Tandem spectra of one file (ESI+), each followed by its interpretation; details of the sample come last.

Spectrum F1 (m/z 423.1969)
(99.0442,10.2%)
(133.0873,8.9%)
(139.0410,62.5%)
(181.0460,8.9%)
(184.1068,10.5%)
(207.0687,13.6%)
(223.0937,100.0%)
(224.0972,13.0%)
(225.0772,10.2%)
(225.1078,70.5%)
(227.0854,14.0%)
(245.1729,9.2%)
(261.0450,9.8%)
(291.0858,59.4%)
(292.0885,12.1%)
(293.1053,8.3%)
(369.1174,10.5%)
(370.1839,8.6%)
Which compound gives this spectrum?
Best ion formula, uncertain: C20H32NaO8+. A better scan would help confirm this. Retention time: 1.4 min.

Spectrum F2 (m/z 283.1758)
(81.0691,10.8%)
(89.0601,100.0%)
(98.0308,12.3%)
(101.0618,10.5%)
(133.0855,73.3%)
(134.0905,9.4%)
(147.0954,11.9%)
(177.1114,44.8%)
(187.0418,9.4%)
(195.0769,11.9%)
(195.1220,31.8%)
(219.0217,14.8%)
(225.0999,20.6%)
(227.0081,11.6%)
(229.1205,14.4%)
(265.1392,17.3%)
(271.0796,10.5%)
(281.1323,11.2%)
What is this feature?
Tentatively Hexaethylene glycol, OCCOCCOCCOCCOCCOCCO (C12H26O7, [M+H]+). Class: Organooxygen compounds. Confidence 0.58. Retention time: 1.6 min.
Annotated peaks: 81.0691 C6H9+; 89.0601 C4H9O2+ loss of C8H18O5; 133.0855 C6H13O3+ loss of C6H14O4; 177.1114 C8H17O4+ loss of C4H10O3; 195.1220 C8H19O5+ loss of C4H8O2
Possible structures for C12H26O7 [M+H]+ (probability): Hexaethylene glycol, OCCOCCOCCOCCOCCOCCO, p=0.58; not listed, p=0.42

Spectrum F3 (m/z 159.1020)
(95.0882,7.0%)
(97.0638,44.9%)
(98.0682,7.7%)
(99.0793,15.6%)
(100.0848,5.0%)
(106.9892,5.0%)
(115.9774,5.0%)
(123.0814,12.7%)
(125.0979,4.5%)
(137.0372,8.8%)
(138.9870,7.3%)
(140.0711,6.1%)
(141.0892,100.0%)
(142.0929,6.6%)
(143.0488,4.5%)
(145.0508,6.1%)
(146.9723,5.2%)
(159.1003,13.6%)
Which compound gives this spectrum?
Best ion formula, uncertain: C8H15O3+. A better scan would help confirm this. Retention time: 1.0 min.

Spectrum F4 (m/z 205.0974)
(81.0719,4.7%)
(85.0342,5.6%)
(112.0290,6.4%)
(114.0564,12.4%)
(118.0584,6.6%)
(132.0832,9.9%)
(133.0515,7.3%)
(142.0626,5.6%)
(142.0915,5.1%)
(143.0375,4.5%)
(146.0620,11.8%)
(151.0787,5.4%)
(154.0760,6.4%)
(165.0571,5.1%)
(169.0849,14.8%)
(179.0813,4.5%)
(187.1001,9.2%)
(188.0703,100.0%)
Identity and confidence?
Ion C11H13N2O2+, likely [M+H]+ of C11H12N2O2; structure open. Confidence 0.87. Retention time: 0.8 min.
Annotated peaks: 179.0813 C9H11N2O2+ loss of C2H2; 188.0703 C11H10NO2+ loss of NH3
Possible structures for C11H12N2O2 [M+H]+ (probability): 2-(1H-indol-3-ylmethylamino)acetic acid, O=C(O)CNCc1c[nH]c2ccccc12, p=0.11; Tryptophan, NC(Cc1c[nH]c2ccccc12)C(=O)O, p=0.04; not listed, p=0.85

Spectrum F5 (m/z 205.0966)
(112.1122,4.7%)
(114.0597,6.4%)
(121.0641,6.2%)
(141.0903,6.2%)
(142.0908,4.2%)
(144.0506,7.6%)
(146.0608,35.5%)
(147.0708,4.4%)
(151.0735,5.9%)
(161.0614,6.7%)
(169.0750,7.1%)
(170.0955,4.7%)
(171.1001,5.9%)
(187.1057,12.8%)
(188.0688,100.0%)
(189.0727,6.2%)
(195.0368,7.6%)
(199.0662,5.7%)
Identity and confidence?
Ion C11H13N2O2+, likely [M+H]+ of C11H12N2O2; structure open. Retention time: 0.8 min.

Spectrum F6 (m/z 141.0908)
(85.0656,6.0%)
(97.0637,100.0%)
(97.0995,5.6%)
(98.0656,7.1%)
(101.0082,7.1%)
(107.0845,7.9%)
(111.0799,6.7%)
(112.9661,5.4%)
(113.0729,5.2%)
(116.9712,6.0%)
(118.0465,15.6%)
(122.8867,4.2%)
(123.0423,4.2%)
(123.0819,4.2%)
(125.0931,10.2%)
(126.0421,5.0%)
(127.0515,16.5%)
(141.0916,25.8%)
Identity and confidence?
Ion formula C8H13O2+; adduct and structure open. A better scan would help confirm this. Retention time: 1.0 min.

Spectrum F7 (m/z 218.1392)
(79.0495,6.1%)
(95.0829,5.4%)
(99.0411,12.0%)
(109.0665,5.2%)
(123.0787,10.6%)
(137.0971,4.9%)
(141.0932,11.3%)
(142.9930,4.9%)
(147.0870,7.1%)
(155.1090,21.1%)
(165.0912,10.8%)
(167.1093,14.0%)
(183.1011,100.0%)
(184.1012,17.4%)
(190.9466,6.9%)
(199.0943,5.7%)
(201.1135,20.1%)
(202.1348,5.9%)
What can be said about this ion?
Ion C10H20NO4+, likely [M+NH4]+ of C10H16O4; structure open. A better scan would help confirm this. Confidence 0.89. Retention time: 1.2 min.
Annotated peaks: 165.0912 C10H13O2+ loss of 2 H2O + NH3; 183.1011 C10H15O3+ loss of H2O + NH3
Possible structures for C10H16O4 [M+NH4]+ (probability): 6,9-dioxo-decanoic acid, CC(=O)CCC(=O)CCCCC(=O)O, p=0.05; 2-[1-(carboxymethyl)cyclohexyl]acetic acid, O=C(O)CC1(CC(=O)O)CCCCC1, p=0.03; CC12CCC3(C)C(C)(OOC3(C)O1)O2, p=0.03; not listed, p=0.89

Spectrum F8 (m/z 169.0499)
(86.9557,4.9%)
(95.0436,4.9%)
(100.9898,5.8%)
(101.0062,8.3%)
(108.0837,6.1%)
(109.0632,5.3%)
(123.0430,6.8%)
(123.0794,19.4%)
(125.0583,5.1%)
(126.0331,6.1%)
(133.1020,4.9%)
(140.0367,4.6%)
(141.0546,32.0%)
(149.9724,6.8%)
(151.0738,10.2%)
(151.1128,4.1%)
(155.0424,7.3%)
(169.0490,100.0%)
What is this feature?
Ion C8H9O4+, likely [M+H]+ of C8H8O4; structure open. Retention time: 1.3 min.

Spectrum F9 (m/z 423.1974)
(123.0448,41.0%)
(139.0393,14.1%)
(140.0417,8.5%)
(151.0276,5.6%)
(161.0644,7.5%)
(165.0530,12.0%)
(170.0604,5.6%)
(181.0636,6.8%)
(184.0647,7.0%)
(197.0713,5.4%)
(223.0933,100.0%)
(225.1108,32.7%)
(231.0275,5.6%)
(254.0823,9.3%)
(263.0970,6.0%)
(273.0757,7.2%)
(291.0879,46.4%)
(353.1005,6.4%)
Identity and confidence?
Best ion formula, uncertain: C20H32NaO8+. A better scan would help confirm this. Confidence 0.82. Retention time: 1.3 min.
Annotated peaks: 123.0448 C7H7O2+; 139.0393 C7H7O3+; 165.0530 C7H10NaO3+; 223.0933 C10H16NaO4+

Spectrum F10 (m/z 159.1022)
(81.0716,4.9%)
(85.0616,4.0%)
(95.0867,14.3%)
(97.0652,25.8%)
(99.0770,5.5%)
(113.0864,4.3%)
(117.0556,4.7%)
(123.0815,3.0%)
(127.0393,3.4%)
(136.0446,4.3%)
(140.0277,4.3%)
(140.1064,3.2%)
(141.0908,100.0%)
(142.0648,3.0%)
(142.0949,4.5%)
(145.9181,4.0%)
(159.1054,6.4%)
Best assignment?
Ion C8H15O3+, likely [M+H]+ of C8H14O3; structure open. A better scan would help confirm this. Confidence 0.81. Retention time: 0.9 min.
Annotated peaks: 97.0652 C6H9O+ loss of C2H6O2; 141.0908 C8H13O2+ loss of H2O

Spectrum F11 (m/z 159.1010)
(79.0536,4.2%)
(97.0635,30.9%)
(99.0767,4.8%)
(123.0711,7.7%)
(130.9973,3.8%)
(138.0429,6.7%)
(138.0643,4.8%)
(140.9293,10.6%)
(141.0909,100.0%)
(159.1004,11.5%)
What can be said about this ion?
Ion C8H15O3+, likely [M+H]+ of C8H14O3; structure open. A better scan would help confirm this. Confidence 0.88. Retention time: 1.0 min.
Annotated peaks: 79.0536 C6H7+ loss of C2H8O3; 141.0909 C8H13O2+ loss of H2O; 159.1004 precursor

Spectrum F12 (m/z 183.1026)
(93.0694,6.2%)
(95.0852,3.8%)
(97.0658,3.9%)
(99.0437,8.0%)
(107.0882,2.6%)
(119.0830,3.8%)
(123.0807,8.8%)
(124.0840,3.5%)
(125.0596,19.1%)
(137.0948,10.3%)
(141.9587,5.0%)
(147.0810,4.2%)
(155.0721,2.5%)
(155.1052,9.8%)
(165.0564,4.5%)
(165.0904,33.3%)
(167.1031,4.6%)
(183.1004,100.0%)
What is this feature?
Best ion formula, uncertain: C10H15O3+. A better scan would help confirm this. Confidence 0.72. Retention time: 1.3 min.
Annotated peaks: 93.0694 C7H9+ loss of C3H6O3; 95.0852 C7H11+ loss of C3H4O3; 99.0437 C5H7O2+ loss of C5H8O; 123.0807 C8H11O+ loss of C2H4O2; 125.0596 C7H9O2+ loss of C3H6O; 147.0810 C10H11O+ loss of 2 H2O; 165.0904 C10H13O2+ loss of H2O; 183.1004 precursor

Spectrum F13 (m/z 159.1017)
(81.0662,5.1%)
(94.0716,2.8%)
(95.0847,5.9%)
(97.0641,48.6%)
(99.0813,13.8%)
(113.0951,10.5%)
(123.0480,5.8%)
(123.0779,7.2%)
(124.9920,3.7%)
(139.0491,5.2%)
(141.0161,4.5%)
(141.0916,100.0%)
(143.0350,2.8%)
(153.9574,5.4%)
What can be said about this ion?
Ion C8H15O3+, likely [M+H]+ of C8H14O3; structure open. A better scan would help confirm this. Confidence 0.81. Retention time: 1.0 min.
Annotated peaks: 95.0847 C7H11+ loss of CH2O2 + H2O; 97.0641 C6H9O+ loss of C2H6O2; 99.0813 C6H11O+ loss of C2H4O2; 113.0951 C7H13O+ loss of CH2O2; 141.0916 C8H13O2+ loss of H2O

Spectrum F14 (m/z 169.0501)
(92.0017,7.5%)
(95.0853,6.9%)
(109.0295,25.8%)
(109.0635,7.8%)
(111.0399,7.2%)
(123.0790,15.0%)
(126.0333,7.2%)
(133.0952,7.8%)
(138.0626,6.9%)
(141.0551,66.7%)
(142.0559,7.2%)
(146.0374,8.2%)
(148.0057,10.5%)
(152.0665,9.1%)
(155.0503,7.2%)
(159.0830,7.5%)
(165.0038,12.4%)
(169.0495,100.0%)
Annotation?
Ion formula C8H9O4+; adduct and structure open. A better scan would help confirm this. Retention time: 1.3 min.

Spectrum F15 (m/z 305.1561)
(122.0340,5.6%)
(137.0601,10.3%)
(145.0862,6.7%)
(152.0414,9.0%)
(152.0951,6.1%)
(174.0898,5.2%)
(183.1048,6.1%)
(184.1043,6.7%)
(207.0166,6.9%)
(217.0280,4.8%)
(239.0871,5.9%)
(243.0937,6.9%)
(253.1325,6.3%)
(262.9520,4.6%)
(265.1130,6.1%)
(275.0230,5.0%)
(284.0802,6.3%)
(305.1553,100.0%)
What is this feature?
Best ion formula, uncertain: C12H26NaO7+. Another ion of the same compound would help confirm this. Retention time: 1.4 min.

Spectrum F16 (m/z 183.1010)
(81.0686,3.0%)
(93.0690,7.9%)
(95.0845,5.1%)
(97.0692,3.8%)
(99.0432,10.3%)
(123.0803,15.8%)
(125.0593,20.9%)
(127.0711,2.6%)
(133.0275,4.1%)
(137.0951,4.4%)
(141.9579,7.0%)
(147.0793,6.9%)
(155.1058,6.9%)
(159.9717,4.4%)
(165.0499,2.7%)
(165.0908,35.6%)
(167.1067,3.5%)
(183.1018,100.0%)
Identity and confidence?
Ion C10H15O3+, likely [M+H]+ of C10H14O3; structure open. A better scan would help confirm this. Confidence 0.88. Retention time: 1.3 min.
Annotated peaks: 93.0690 C7H9+ loss of C3H6O3; 95.0845 C7H11+ loss of C3H4O3; 99.0432 C5H7O2+ loss of C5H8O; 123.0803 C8H11O+ loss of C2H4O2; 125.0593 C7H9O2+ loss of C3H6O; 137.0951 C9H13O+ loss of CH2O2; 155.1058 C9H15O2+ loss of CO; 165.0908 C10H13O2+ loss of H2O; 183.1018 precursor

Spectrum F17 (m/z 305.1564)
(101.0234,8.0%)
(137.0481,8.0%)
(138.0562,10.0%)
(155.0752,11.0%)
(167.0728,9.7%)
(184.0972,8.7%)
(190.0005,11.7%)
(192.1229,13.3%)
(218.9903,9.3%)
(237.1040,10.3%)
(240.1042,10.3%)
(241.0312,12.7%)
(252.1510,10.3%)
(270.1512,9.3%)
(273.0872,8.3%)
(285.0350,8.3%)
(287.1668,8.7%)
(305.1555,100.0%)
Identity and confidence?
Ion formula C12H26NaO7+; adduct and structure open. Another ion of the same compound would help confirm this. Retention time: 1.3 min.

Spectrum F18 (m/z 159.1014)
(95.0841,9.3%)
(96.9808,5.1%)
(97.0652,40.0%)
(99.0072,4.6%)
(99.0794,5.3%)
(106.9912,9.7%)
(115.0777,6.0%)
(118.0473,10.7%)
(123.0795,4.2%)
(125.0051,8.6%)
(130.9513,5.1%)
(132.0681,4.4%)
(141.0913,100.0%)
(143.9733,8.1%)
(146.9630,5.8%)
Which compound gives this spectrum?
Ion C8H15O3+, likely [M+H]+ of C8H14O3; structure open. A better scan would help confirm this. Confidence 0.82. Retention time: 0.9 min.
Annotated peaks: 97.0652 C6H9O+ loss of C2H6O2; 99.0794 C6H11O+ loss of C2H4O2; 123.0795 C8H11O+ loss of 2 H2O; 141.0913 C8H13O2+ loss of H2O

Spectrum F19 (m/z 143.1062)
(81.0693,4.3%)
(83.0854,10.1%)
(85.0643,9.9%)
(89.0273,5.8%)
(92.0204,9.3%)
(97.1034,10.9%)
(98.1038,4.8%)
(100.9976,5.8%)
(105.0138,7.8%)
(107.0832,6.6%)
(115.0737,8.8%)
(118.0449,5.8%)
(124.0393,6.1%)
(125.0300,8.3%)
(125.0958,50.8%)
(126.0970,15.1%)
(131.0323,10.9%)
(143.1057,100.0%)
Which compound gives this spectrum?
Ion C8H15O2+, likely [M+H]+ of C8H14O2; structure open. Retention time: 0.8 min.

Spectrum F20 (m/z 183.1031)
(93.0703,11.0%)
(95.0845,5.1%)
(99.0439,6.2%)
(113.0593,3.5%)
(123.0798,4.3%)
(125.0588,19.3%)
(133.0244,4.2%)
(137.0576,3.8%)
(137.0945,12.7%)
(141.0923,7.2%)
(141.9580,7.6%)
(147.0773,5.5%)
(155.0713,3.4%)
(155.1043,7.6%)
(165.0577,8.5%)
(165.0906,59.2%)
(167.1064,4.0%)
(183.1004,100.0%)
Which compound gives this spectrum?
Neutral losses: C2H2O to 141.0923. By mass alone: 99.0439 C5H7O2+, 93.0703 C7H9+. No confident formula. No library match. Retention time: 1.3 min.

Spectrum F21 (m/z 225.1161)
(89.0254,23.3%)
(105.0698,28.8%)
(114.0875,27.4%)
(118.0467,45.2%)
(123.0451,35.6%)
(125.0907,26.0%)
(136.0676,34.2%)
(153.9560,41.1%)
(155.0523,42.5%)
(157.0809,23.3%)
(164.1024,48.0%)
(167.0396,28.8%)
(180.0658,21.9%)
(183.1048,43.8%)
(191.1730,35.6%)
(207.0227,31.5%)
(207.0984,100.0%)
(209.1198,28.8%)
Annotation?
Neutral losses: C2H2O to 183.1048. By mass alone: 105.0698 C8H9+. No confident formula. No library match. Retention time: 1.0 min.

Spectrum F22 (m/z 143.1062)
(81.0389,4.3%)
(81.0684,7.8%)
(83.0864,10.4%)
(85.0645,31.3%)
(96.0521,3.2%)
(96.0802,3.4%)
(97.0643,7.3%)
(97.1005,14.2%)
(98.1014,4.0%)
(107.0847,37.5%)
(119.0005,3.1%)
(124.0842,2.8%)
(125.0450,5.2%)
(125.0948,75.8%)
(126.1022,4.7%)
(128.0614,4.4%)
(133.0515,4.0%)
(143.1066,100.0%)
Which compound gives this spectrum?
Ion C8H15O2+, likely [M+H]+ of C8H14O2; structure open. A better scan would help confirm this. Confidence 0.74. Retention time: 0.8 min.
Annotated peaks: 83.0864 C6H11+ loss of C2H4O2; 85.0645 C5H9O+ loss of C3H6O; 97.0643 C6H9O+ loss of C2H6O; 97.1005 C7H13+ loss of CH2O2; 107.0847 C8H11+ loss of 2 H2O; 143.1066 precursor

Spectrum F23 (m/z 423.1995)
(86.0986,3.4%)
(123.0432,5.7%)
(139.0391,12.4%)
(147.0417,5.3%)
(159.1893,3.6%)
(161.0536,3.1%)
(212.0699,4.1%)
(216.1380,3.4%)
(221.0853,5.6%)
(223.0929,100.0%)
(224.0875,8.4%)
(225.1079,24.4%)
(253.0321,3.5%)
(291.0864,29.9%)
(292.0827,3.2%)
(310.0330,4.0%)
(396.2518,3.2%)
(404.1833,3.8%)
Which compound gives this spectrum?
Best ion formula, uncertain: C20H32NaO8+. A better scan would help confirm this. Confidence 0.69. Retention time: 1.3 min.
Annotated peaks: 123.0432 C7H7O2+; 139.0391 C7H7O3+; 147.0417 C7H8NaO2+; 223.0929 C10H16NaO4+

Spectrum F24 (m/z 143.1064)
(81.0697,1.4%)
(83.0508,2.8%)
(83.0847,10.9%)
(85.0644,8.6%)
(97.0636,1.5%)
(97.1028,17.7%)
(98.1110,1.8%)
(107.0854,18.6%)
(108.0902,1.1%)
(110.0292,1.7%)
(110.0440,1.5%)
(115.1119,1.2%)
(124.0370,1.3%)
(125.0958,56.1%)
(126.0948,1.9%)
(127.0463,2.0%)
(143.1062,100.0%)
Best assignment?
Ion C8H15O2+, likely [M+H]+ of C8H14O2; structure open. Confidence 0.78. Retention time: 0.8 min.
Annotated peaks: 83.0847 C6H11+ loss of C2H4O2; 85.0644 C5H9O+ loss of C3H6O; 107.0854 C8H11+ loss of 2 H2O; 125.0958 C8H13O+ loss of H2O; 143.1062 precursor

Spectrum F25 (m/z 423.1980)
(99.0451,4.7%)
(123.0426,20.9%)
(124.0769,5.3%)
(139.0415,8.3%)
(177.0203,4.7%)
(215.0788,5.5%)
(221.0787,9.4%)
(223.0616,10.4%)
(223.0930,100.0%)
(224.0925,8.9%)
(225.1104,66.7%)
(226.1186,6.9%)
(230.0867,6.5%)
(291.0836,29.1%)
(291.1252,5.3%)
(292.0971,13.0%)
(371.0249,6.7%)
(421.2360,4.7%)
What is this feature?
Best ion formula, uncertain: C20H32NaO8+. A better scan would help confirm this. Confidence 0.69. Retention time: 1.3 min.
Annotated peaks: 221.0787 C10H14NaO4+; 223.0930 C10H16NaO4+; 225.1104 C10H18NaO4+ loss of C10H14O4; 291.0836 C13H16NaO6+ loss of C7H16O2
